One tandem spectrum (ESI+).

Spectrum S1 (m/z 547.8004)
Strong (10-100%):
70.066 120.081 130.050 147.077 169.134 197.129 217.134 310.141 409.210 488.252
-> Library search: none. Formula: undetermined. Low-mass fragments fit 169.134 C9H17N2O+, 147.077 C5H11N2O3+, 130.050 C5H8NO3+, 120.081 C8H10N+. Eluted at 658 s.

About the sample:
Organism or sample type: Pseudomonas plecoglossicida
MS platform: Q Exactive
Study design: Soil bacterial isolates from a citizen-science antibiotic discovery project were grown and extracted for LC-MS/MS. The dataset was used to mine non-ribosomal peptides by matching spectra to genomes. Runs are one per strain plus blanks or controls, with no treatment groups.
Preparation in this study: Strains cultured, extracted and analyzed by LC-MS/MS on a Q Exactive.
Strain: YNA158
Study: Tiny Earth JGI strains Batch 1
Repository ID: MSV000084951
